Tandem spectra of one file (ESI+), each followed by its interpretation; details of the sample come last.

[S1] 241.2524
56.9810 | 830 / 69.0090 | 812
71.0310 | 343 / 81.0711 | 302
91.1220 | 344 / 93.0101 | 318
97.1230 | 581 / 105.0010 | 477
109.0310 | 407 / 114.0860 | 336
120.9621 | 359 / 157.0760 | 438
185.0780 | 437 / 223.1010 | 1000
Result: Unknown. tR 48.2 min.

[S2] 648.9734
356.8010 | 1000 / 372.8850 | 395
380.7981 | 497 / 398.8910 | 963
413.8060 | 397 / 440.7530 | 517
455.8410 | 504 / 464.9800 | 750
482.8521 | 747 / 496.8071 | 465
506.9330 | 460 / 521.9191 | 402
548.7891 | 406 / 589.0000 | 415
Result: Likely inorganic or metal-containing ion. (p = 0.65). tR 48.1 min.

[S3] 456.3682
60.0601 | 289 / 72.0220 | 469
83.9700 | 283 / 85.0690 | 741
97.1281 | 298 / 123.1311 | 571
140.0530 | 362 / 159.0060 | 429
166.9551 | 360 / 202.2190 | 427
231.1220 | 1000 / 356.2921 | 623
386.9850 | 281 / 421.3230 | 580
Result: Best ion formula, uncertain: C26H50NO5+. Much of the strong signal is not assigned to this ion. tR 48.0 min.

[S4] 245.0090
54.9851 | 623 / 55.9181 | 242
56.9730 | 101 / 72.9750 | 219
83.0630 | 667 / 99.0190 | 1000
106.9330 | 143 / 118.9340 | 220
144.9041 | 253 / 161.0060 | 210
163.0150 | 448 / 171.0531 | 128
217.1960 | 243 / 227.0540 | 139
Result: Not annotated. tR 48.1 min.

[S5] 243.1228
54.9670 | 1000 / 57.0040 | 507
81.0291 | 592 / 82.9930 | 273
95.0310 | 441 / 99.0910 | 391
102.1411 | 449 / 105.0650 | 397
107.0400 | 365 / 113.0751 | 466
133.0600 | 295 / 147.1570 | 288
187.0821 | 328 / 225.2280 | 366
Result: Best ion formula, uncertain: C12H19O5+. This ion alone may not settle the call. Much of the strong signal is not assigned to this ion. tR 47.8 min.

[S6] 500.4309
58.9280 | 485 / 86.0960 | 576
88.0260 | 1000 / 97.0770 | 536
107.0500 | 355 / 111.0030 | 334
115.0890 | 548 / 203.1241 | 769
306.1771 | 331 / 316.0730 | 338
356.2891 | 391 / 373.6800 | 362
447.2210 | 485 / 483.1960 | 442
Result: No annotation. tR 48.1 min.

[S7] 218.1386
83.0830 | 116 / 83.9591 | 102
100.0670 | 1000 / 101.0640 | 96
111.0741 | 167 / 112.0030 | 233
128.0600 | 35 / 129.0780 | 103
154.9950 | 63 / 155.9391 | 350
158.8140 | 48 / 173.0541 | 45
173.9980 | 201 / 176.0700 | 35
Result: Best ion formula, uncertain: C10H20NO4+. Much of the strong signal is not assigned to this ion. tR 47.4 min.

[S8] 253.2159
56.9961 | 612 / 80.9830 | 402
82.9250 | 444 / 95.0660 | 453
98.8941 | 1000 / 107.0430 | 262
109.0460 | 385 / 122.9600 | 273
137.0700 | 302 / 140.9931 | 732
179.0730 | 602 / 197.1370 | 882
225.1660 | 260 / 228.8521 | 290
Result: Unknown. tR 47.7 min.

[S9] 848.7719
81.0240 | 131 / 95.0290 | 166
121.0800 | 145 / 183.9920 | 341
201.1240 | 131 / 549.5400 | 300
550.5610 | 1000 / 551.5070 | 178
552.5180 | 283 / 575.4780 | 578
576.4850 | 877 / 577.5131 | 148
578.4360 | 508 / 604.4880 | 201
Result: Best ion formula, uncertain: C53H102NO6+. Much of the strong signal is not assigned to this ion. tR 47.3 min.

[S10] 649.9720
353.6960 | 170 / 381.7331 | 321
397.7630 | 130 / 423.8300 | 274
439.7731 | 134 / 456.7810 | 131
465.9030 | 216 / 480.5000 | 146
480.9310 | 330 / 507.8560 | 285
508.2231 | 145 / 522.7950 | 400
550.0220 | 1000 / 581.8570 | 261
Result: Likely inorganic or metal-containing ion. (p = 0.65). tR 47.3 min.

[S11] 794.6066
102.0641 | 185 / 122.9940 | 30
125.0021 | 77 / 129.1031 | 31
166.0060 | 46 / 184.0880 | 1000
185.1890 | 107 C12H25O+ / 451.4831 | 30
520.4670 | 27 / 535.3821 | 38
547.0740 | 50 / 550.6440 | 45
593.9900 | 26 / 777.4350 | 31
Result: Tentatively the lipid PC O-38:5 (C46H84NO7P, [M+H]+). (p = 0.57). tR 47.9 min.

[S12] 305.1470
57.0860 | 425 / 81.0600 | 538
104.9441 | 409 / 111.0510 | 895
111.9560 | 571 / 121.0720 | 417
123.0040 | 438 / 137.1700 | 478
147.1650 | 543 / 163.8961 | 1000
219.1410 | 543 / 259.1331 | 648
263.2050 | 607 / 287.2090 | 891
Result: Best ion formula, uncertain: C14H22N2NaO4+. This ion alone may not settle the call. Much of the strong signal is not assigned to this ion. tR 48.2 min.

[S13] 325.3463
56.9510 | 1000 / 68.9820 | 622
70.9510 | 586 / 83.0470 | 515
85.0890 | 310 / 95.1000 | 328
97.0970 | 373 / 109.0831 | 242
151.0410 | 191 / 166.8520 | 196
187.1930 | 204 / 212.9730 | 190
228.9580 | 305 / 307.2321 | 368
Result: No confident match or formula. tR 47.7 min.

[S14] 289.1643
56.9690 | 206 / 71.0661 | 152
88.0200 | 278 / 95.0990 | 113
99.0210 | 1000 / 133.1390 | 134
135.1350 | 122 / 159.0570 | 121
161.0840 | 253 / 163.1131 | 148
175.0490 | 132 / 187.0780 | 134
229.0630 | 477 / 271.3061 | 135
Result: Unknown. tR 48.2 min.

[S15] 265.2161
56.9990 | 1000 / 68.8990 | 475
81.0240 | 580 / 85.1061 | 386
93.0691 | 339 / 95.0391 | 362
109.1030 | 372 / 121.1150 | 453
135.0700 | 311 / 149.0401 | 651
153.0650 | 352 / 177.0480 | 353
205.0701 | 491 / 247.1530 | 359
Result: Unassigned. tR 47.8 min.

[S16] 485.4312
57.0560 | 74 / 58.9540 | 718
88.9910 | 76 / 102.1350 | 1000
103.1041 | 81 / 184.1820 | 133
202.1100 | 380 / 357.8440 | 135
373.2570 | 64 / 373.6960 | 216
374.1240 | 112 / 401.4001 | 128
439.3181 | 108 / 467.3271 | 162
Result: Best ion formula, uncertain: C28H57N2O4+. This ion alone may not settle the call. Much of the strong signal is not assigned to this ion. tR 47.7 min.

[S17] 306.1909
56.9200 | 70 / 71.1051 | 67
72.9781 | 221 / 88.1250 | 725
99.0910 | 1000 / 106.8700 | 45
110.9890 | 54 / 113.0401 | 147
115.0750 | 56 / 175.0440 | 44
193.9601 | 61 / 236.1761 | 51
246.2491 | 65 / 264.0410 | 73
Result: Unassigned. tR 48.1 min.

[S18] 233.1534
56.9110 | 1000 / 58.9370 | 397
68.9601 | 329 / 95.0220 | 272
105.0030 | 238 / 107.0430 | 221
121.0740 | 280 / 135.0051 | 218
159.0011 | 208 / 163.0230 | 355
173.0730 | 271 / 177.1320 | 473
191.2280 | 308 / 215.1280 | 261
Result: No confident match or formula. tR 48.1 min.

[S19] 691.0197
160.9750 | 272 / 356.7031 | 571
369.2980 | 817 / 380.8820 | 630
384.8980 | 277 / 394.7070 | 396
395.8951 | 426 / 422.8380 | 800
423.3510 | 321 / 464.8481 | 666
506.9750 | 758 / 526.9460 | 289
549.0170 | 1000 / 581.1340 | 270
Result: Likely inorganic or metal-containing ion. (p = 0.65). tR 47.3 min.

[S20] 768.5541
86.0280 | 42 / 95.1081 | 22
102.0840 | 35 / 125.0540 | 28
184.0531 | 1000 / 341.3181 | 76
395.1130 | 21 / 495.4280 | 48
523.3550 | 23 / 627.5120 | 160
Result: Best ion formula, uncertain: C43H79NO8P+. tR 48.1 min.

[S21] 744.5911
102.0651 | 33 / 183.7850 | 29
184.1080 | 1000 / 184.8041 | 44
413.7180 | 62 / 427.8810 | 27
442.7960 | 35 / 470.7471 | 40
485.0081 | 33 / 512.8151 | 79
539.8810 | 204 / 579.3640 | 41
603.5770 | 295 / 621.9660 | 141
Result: Best ion formula, uncertain: C42H83NO7P+. (p = 0.74). tR 47.8 min.

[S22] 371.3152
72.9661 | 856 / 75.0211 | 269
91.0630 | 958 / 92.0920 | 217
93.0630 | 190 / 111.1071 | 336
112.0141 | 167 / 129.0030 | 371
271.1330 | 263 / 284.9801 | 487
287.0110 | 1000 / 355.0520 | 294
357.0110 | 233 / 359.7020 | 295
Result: Not annotated. tR 48.1 min.

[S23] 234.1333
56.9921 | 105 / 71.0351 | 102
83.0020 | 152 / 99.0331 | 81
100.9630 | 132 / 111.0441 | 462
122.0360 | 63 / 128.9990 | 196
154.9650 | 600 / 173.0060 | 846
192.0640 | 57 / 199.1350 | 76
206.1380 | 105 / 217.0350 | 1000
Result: Best ion formula, uncertain: C10H20NO5+. A better scan would help confirm this. Much of the strong signal is not assigned to this ion. tR 48.3 min.

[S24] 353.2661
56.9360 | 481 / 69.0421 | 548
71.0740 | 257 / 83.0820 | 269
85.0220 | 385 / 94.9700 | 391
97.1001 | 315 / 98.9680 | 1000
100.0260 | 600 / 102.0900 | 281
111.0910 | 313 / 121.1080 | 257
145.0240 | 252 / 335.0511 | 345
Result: Unassigned. tR 48.2 min.

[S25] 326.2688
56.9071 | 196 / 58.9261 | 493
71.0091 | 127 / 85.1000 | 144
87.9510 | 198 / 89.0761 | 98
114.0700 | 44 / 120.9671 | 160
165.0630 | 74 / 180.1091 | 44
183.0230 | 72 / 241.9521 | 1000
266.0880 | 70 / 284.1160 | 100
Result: Best ion formula, uncertain: C19H36NO3+. Much of the strong signal is not assigned to this ion. tR 47.7 min.

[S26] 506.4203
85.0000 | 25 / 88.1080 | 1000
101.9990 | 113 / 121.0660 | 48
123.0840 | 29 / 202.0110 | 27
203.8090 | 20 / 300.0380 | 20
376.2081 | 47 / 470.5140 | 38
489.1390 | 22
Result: Best ion formula, uncertain: C31H56NO4+. Much of the strong signal is not assigned to this ion. tR 47.7 min.

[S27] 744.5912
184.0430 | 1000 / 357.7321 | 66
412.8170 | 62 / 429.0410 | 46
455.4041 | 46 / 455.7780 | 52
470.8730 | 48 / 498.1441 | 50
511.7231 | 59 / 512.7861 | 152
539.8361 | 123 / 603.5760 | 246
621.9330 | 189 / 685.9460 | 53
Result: Best ion formula, uncertain: C42H83NO7P+. Likely class: Glycerophospholipids. (p = 0.72). tR 48.3 min.

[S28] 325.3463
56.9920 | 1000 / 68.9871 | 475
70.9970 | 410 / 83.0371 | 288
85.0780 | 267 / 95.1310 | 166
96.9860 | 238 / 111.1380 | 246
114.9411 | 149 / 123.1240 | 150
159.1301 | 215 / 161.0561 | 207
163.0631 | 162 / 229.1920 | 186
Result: No annotation. tR 48.3 min.

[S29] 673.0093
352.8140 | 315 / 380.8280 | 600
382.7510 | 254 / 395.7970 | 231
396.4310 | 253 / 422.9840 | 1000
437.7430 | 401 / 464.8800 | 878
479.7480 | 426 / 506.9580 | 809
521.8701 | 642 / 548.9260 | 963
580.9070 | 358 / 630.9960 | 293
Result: Likely inorganic or metal-containing ion. (p = 0.65). tR 48.0 min.

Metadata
Organism or sample type: Homo sapiens
Acquired on: Orbitrap Eclipse
Material: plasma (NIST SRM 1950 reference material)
Method: MS/MS in quadrupole linear ion trap
Dataset: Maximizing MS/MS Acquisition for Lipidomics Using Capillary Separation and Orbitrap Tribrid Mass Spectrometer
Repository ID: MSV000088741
